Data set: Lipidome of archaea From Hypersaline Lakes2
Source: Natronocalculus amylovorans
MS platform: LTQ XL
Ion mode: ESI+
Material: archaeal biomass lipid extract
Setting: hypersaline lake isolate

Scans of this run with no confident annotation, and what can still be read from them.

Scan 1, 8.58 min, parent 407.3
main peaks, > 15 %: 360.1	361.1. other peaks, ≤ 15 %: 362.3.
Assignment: Tentative composition C27H35O3+.

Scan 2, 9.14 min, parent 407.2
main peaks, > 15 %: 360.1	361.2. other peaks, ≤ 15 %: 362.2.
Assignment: Tentative composition C22H23N4O4+.

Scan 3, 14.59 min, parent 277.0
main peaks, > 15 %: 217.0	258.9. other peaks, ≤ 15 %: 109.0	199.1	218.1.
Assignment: Reads as inorganic or metal-containing ion.

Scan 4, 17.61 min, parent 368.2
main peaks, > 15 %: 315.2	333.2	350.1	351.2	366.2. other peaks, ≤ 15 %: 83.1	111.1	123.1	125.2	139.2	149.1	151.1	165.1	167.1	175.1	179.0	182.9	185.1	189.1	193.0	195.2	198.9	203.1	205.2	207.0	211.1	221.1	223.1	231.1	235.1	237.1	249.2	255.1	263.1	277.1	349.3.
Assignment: Tentative composition C22H26NO4+.

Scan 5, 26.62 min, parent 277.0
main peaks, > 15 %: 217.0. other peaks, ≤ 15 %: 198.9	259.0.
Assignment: Reads as inorganic or metal-containing ion.

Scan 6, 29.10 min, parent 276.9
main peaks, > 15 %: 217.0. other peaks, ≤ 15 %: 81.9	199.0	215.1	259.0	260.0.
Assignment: Reads as inorganic or metal-containing ion.

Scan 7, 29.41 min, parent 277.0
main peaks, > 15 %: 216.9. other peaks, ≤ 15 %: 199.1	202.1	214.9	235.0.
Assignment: Reads as inorganic or metal-containing ion.

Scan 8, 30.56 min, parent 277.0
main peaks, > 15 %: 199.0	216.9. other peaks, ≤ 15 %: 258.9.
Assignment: Reads as inorganic or metal-containing ion.

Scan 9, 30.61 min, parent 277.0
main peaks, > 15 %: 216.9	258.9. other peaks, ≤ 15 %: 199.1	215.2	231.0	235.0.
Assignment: Reads as inorganic or metal-containing ion.

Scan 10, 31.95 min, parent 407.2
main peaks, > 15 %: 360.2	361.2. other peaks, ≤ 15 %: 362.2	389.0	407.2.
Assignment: Tentative composition C21H31N2O6+.

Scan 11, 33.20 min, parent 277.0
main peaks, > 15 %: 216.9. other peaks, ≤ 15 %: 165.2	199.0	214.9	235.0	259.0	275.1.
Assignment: Reads as inorganic or metal-containing ion.

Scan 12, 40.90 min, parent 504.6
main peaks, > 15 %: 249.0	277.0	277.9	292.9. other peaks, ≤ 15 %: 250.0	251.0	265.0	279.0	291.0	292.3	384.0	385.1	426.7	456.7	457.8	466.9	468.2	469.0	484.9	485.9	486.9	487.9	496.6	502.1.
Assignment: Reads as inorganic or metal-containing ion.

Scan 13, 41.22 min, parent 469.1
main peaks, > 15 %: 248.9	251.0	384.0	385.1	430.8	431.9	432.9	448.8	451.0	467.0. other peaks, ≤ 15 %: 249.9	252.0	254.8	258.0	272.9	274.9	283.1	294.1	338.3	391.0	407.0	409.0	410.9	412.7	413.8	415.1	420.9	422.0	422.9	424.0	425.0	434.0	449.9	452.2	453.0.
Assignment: Reads as inorganic or metal-containing ion.

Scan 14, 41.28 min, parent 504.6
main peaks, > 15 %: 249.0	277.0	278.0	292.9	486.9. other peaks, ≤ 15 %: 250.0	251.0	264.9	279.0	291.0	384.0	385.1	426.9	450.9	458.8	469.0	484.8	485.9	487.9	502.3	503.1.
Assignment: Reads as inorganic or metal-containing ion.

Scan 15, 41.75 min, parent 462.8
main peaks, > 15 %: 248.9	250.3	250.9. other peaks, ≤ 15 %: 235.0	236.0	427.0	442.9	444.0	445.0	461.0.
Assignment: Reads as inorganic or metal-containing ion.

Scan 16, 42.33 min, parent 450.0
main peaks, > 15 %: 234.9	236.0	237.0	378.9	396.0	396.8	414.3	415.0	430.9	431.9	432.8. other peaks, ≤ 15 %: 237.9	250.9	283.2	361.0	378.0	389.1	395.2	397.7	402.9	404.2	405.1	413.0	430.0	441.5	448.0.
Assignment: Reads as inorganic or metal-containing ion.
